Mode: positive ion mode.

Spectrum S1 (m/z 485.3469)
{"data": [[55.0549,26,"C4H7+"],[67.0548,38,"C5H7+"],[69.0704,20,"C5H9+"],[74.0970,30],[79.0547,16,"C6H7+"],[81.0704,51,"C6H9+"],[83.0860,36,"C6H11+"],[93.0702,23,"C7H9+"],[95.0859,49,"C7H11+"],[97.1015,72,"C7H13+"],[107.0858,34,"C8H11+"],[109.1014,39,"C8H13+"],[121.1013,23],[123.1169,19,"C9H15+"],[125.0961,83,"C8H13O+"],[133.1010,13],[135.1168,22],[147.0439,15,"C9H7O2+"],[147.1167,15],[153.0908,23,"C9H13O2+"],[159.1165,11],[189.1118,52,"C9H17O4+"],[243.2105,12,"C18H27+"],[261.2209,30,"C18H29O+"],[279.2314,100,"C18H31O2+"],[280.2349,24],[297.2421,21,"C18H33O3+ loss of C9H16O4"],[431.3151,18,"C27H43O4+ loss of 3 H2O"]]}
Result: Ion C27H49O7+, likely [M+H]+ of C27H48O7; structure open. Confidence 0.76. RT 9.7 min.

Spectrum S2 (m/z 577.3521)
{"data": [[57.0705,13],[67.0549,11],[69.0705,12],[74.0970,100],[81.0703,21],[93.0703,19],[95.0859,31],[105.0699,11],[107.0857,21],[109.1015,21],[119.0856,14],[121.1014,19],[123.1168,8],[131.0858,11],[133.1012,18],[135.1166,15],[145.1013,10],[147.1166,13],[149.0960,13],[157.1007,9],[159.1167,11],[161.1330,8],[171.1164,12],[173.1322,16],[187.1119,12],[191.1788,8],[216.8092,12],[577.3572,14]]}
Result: By mass alone: 161.1330 C12H17+, 123.1168 C9H15+, 119.0856 C9H11+, 109.1015 C8H13+, 107.0857 C8H11+, 105.0699 C8H9+, 95.0859 C7H11+, 93.0703 C7H9+, 81.0703 C6H9+. RT 9.6 min.

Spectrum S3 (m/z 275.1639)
{"data": [[67.0548,17,"C5H7+"],[69.0705,17,"C5H9+"],[81.0705,34,"C6H9+ loss of C11H14O3"],[93.0703,29,"C7H9+ loss of C10H14O3"],[95.0860,42,"C7H11+ loss of C10H12O3"],[97.0652,24,"C6H9O+ loss of C11H14O2"],[105.0703,20,"C8H9+ loss of C9H14O3"],[107.0495,32,"C7H7O+ loss of C10H16O2"],[107.0858,28,"C8H11+ loss of C9H12O3"],[109.0652,33,"C7H9O+ loss of C10H14O2"],[109.1015,40,"C8H13+ loss of C9H10O3"],[119.0857,24,"C9H11+ loss of C8H12O3"],[121.0649,16,"C8H9O+ loss of C9H14O2"],[121.1014,50],[123.0806,38,"C8H11O+ loss of C9H12O2"],[133.0651,18,"C9H9O+ loss of C8H14O2"],[133.1012,23],[145.1011,19],[147.0804,45,"C10H11O+ loss of C7H12O2"],[147.1167,20],[159.0804,19,"C11H11O+ loss of C6H12O2"],[159.1169,16],[173.0962,28,"C12H13O+ loss of C5H10O2"],[173.1326,21],[191.1794,27,"C14H23+ loss of C3O3"],[229.1587,43,"C16H21O+ loss of CH2O2"],[231.1743,35,"C16H23O+ loss of CO2"],[275.1646,100,"C17H23O3+ (precursor)"]]}
Result: [M+H]+ of C17H22O3; a weak lead is Podocarpic acid, CC1(C(=O)O)CCCC2(C)c3cc(O)ccc3CCC12 or something close to it. Confidence 0.51. RT 9.4 min.
Possible structures for C17H22O3 [M+H]+ (probability): Podocarpic acid, CC1(C(=O)O)CCCC2(C)c3cc(O)ccc3CCC12, p=0.32 | 13-Hydroxy-8,11,13-podocarpatrien-18-oic acid, CC1(C(=O)O)CCCC2(C)c3ccc(O)cc3CCC12, p=0.16 | other, p=0.52

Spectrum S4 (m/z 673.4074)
{"data": [[57.0705,13,"C4H9+"],[74.0969,100],[81.0703,14,"C6H9+"],[93.0701,10,"C7H9+"],[95.0859,20,"C7H11+"],[107.0858,18,"C8H11+"],[109.1014,21,"C8H13+"],[119.0855,12,"C9H11+"],[121.1012,17],[123.1169,10,"C9H15+"],[133.1011,17],[135.1167,10],[145.1009,9],[147.0439,13,"C9H7O2+"],[147.0801,9,"C10H11O+"],[147.1166,11],[159.1167,10],[171.1165,9],[173.1322,15],[177.0544,16,"C10H9O3+"],[185.0958,9,"C13H13O+"],[187.1115,14,"C13H15O+"],[211.1483,9,"C16H19+"],[253.1945,9,"C19H25+"],[269.1894,13,"C19H25O+"],[315.1947,12,"C20H27O3+"],[655.3982,9,"C40H56NaO6+ loss of H2O"],[673.4049,68,"C40H58NaO7+ (precursor)"]]}
Result: Ion C40H58NaO7+, likely [M+Na]+ of C40H58O7; structure open. Another ion of the same compound would help confirm this. Confidence 0.87. RT 9.5 min.

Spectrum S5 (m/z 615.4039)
{"data": [[69.0704,7,"C5H9+"],[74.0970,44],[81.0704,11,"C6H9+"],[93.0703,9,"C7H9+"],[95.0859,14,"C7H11+"],[107.0858,13,"C8H11+"],[109.1014,13,"C8H13+"],[119.0856,7,"C9H11+"],[121.1012,10],[123.1169,8,"C9H15+"],[131.0855,7],[133.1011,12],[143.0853,8,"C11H11+"],[145.1010,8],[147.0802,7,"C10H11O+"],[147.1168,9],[149.0959,7],[155.0854,6,"C12H11+"],[157.1012,7,"C12H13+"],[159.1168,7],[171.1167,100],[172.1199,14],[173.1329,8],[183.1167,14,"C14H15+"],[187.1116,9,"C13H15O+"],[197.1323,7,"C15H17+"],[211.1480,8,"C16H19+"],[253.1943,17,"C19H25+"]]}
Result: Tentative composition C40H55O5+. Another ion of the same compound would help confirm this. Confidence 0.65. RT 9.5 min.

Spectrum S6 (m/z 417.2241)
{"data": [[57.0705,33,"C4H9+"],[67.0547,27,"C5H7+"],[69.0705,34,"C5H9+"],[71.0497,79,"C4H7O+"],[71.0860,34,"C5H11+"],[74.0969,56],[79.0546,21,"C6H7+"],[81.0703,61,"C6H9+"],[89.0600,100],[93.0702,67,"C7H9+"],[95.0859,56,"C7H11+"],[105.0703,31,"C8H9+"],[107.0859,59,"C8H11+"],[109.1014,44,"C8H13+"],[119.0854,31,"C9H11+"],[121.1012,45],[123.1166,19,"C9H15+"],[131.0855,24],[133.1011,50],[135.1166,57],[145.1009,35],[147.1165,34],[149.0231,25,"C8H5O3+"],[149.0954,22],[159.1167,30],[173.1317,22],[191.1789,24,"C14H23+"],[215.1790,19,"C16H23+"]]}
Result: Ion C22H34NaO6+, likely [M+Na]+ of C22H34O6; structure open. A better scan would help confirm this. Confidence 0.73. RT 9.8 min.

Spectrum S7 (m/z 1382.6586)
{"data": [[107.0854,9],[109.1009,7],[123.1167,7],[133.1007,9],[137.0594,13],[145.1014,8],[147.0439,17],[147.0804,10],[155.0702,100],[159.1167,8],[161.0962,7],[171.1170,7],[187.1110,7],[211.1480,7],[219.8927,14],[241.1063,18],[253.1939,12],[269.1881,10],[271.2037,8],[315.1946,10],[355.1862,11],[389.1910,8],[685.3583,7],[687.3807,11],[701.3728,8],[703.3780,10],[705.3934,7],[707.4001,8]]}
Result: By mass alone: 155.0702 C8H11O3+, 123.1167 C9H15+, 109.1009 C8H13+, 107.0854 C8H11+. RT 9.5 min.

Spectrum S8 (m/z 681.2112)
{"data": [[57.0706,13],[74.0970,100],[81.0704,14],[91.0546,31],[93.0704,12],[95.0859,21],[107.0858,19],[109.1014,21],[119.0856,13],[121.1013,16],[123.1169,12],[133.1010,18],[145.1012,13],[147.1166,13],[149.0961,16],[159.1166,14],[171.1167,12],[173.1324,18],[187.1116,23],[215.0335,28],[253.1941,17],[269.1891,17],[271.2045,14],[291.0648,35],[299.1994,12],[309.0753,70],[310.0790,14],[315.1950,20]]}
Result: By mass alone: 123.1169 C9H15+, 119.0856 C9H11+, 109.1014 C8H13+, 107.0858 C8H11+, 95.0859 C7H11+, 91.0546 C7H7+. RT 9.5 min.

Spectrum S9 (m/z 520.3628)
{"data": [[57.0706,12,"C4H9+"],[67.0548,7,"C5H7+"],[69.0705,8,"C5H9+"],[74.0970,100],[81.0704,18,"C6H9+"],[83.0861,7,"C6H11+"],[93.0703,12,"C7H9+"],[95.0859,20,"C7H11+"],[105.0701,10,"C8H9+"],[107.0859,18,"C8H11+"],[109.1014,16,"C8H13+"],[119.0857,11,"C9H11+"],[121.1014,15],[123.1169,9,"C9H15+"],[131.0855,8],[133.1013,15],[135.1170,12],[137.0596,9,"C8H9O2+"],[145.1011,10],[147.0804,7,"C10H11O+"],[147.1168,9],[149.0961,8],[159.1170,10],[161.1323,8,"C12H17+"],[173.1325,7],[187.1119,7,"C13H15O+"],[421.3144,8],[439.3236,8]]}
Result: Tentative composition C30H50NO6+. Confidence 0.84. RT 9.5 min.

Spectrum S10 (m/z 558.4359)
{"data": [[57.0705,11,"C4H9+"],[69.0704,3],[74.0970,100],[75.1003,4],[81.0704,4,"C6H9+"],[89.0601,10],[93.0702,3],[95.0859,7,"C7H11+"],[105.0701,3],[107.0857,5,"C8H11+"],[109.1013,6,"C8H13+"],[119.0856,4,"C9H11+"],[121.1011,4],[133.0859,4],[133.1011,5],[135.1167,4],[145.1012,4],[147.0806,3],[147.1170,3],[149.0961,3],[159.1165,3],[171.1169,3],[173.1320,4],[187.1120,4],[216.8848,4]]}
Result: Tentative composition C31H60NO7+. The call may need more than this one scan. Confidence 0.58. RT 9.5 min.

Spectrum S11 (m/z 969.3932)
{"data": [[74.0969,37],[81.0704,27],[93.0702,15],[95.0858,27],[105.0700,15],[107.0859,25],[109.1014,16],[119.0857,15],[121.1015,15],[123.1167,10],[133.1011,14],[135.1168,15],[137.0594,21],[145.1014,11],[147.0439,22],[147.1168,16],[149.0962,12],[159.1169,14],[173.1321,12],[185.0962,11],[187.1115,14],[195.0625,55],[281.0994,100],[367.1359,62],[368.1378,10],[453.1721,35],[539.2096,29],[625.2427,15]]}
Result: By mass alone: 123.1167 C9H15+, 119.0857 C9H11+, 109.1014 C8H13+, 107.0859 C8H11+, 105.0700 C8H9+, 95.0858 C7H11+, 93.0702 C7H9+, 81.0704 C6H9+. RT 9.6 min.

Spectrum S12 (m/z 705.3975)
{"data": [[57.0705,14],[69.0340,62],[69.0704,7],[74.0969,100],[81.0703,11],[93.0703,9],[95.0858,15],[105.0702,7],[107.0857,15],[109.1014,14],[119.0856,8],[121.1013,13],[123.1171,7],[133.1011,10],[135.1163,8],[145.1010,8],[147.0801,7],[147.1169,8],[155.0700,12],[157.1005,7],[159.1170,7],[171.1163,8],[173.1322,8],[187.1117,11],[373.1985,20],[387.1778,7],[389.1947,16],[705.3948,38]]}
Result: By mass alone: 155.0700 C8H11O3+, 147.0801 C10H11O+, 123.1171 C9H15+, 119.0856 C9H11+, 109.1014 C8H13+, 107.0857 C8H11+, 105.0702 C8H9+, 95.0858 C7H11+, 93.0703 C7H9+, 81.0703 C6H9+, 74.0969 C4H12N+, 69.0704 C5H9+. RT 9.5 min.

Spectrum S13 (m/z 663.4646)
{"data": [[57.0705,12,"C4H9+"],[74.0970,100],[81.0704,12,"C6H9+"],[93.0703,11,"C7H9+"],[95.0858,16,"C7H11+"],[107.0858,16,"C8H11+"],[109.1014,16,"C8H13+"],[121.1013,13],[133.1012,15],[145.1008,10],[147.0803,12,"C10H11O+"],[147.1169,9],[149.0960,13],[159.1168,10],[171.1168,12],[173.1321,12],[187.1115,19,"C13H15O+"],[197.1325,9,"C15H17+"],[211.1477,9,"C16H19+"],[251.1796,10,"C19H23+"],[253.1943,15,"C19H25+"],[269.1886,14],[271.2036,12],[285.1836,10],[299.1997,10,"C20H27O2+"],[315.1948,20,"C20H27O3+"],[317.2107,13,"C20H29O3+"],[663.4730,45,"C33H68NaO11+ (precursor)"]]}
Result: Tentative composition C33H68NaO11+. Another ion of the same compound would help confirm this. Confidence 0.69. RT 9.8 min.

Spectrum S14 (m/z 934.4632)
{"data": [[69.0340,15,"C4H5O+"],[74.0970,100,"C4H12N+"],[81.0702,10,"C6H9+"],[91.0546,7,"C7H7+"],[93.0702,7,"C7H9+"],[95.0861,12,"C7H11+"],[107.0856,14,"C8H11+"],[109.0649,7,"C7H9O+"],[109.1014,12,"C8H13+"],[119.0858,8,"C9H11+"],[121.1010,12],[131.0855,6],[133.1009,7],[134.0812,20,"C5H12NO3+"],[135.1167,7],[137.0596,12,"C8H9O2+"],[145.1010,8],[147.0440,8,"C9H7O2+"],[147.0804,6,"C10H11O+"],[147.1166,10],[149.0962,6],[159.1169,8],[161.0593,6,"C10H9O2+"],[167.1065,6,"C10H15O2+"],[173.1325,6],[185.0959,6,"C13H13O+"],[185.1323,6,"C14H17+"],[197.1330,6,"C15H17+"]]}
Result: Tentative composition C44H72NO20+. Confidence 0.58. RT 9.5 min.

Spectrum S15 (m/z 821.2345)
{"data": [[69.0341,6,"C4H5O+"],[74.0970,20],[81.0703,4,"C6H9+"],[91.0545,5,"C7H7+"],[93.0702,4,"C7H9+"],[95.0859,6,"C7H11+"],[107.0857,4,"C8H11+"],[109.1012,4,"C8H13+"],[121.1017,3],[122.0812,4],[133.1015,3],[147.0444,3],[173.1329,3],[331.0563,7],[427.1170,3],[585.1509,33,"C34H26NaO8+"],[586.1557,11],[703.1926,100,"C42H32NaO9+ loss of C8H6O"],[704.1961,52],[705.1976,13],[821.2365,46,"C50H38NaO10+ (precursor)"]]}
Result: Tentative composition C50H38NaO10+. Confidence 0.57. RT 9.5 min.
Possible structures for C50H38O10 [M+Na]+ (probability): O=C(Cc1ccccc1)Oc1c(OC(=O)Cc2ccccc2)c(-c2ccc(O)cc2)c(OC(=O)Cc2ccccc2)c(OC(=O)Cc2ccccc2)c1-c1ccc(O)cc1, p=0.42 | other, p=0.58

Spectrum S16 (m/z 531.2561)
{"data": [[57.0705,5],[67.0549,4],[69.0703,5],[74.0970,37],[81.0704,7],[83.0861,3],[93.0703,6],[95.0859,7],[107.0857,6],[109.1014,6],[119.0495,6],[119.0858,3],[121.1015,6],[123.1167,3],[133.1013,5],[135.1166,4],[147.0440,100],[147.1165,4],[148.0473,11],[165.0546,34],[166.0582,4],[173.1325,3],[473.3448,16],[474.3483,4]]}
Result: By mass alone: 109.1014 C8H13+, 107.0857 C8H11+, 95.0859 C7H11+, 93.0703 C7H9+. RT 9.7 min.

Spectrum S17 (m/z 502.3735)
{"data": [[57.0706,15,"C4H9+"],[67.0548,19,"C5H7+"],[69.0705,18,"C5H9+"],[74.0970,100],[81.0704,37,"C6H9+"],[83.0861,15,"C6H11+"],[93.0704,19,"C7H9+"],[95.0859,43,"C7H11+"],[97.1016,20,"C7H13+"],[105.0701,11,"C8H9+"],[107.0859,30,"C8H11+"],[109.1015,39,"C8H13+"],[119.0857,16,"C9H11+"],[121.1013,27],[123.1170,17,"C9H15+"],[125.0963,17,"C8H13O+"],[131.0857,14],[133.1012,25],[135.1168,22],[137.0596,13,"C8H9O2+"],[145.1014,13],[147.1169,16],[149.0963,13],[159.1170,13],[161.1325,12,"C12H17+"],[173.1324,14],[189.1119,11,"C9H17O4+"],[279.2319,24,"C18H31O2+"]]}
Result: Tentative composition C27H52NO7+. The call may need more than this one scan. Confidence 0.65. RT 9.4 min.

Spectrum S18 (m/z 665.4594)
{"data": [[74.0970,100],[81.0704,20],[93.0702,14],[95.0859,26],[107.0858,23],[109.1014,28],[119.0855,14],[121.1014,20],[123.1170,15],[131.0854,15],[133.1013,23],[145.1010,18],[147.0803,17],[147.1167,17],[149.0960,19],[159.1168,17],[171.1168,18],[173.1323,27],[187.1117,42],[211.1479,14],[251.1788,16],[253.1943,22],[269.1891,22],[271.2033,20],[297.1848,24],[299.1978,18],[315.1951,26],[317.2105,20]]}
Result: By mass alone: 123.1170 C9H15+, 119.0855 C9H11+, 109.1014 C8H13+, 107.0858 C8H11+, 95.0859 C7H11+, 93.0702 C7H9+. RT 9.6 min.

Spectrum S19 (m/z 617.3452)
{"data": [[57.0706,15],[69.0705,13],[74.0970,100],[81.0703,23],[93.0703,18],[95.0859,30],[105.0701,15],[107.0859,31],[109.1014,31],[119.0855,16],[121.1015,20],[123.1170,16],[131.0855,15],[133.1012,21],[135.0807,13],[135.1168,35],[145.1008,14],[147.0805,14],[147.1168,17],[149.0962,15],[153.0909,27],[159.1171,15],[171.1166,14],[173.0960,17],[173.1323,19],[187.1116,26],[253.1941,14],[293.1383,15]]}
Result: By mass alone: 135.0807 C9H11O+, 123.1170 C9H15+, 119.0855 C9H11+, 109.1014 C8H13+, 107.0859 C8H11+, 105.0701 C8H9+, 95.0859 C7H11+, 93.0703 C7H9+, 81.0703 C6H9+. RT 9.6 min.

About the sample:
Source given for the study: environmental samples
MS platform: Q Exactive HF
Preparation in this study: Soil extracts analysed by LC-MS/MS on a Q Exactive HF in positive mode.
Setting: forest
Material: forest soil
Method: positive mode LC-MS/MS, Q Exactive HF
Data set: Tuebingen Forest Soil Meta-Metabolome
Tags: Soil, Meta-Metabolome
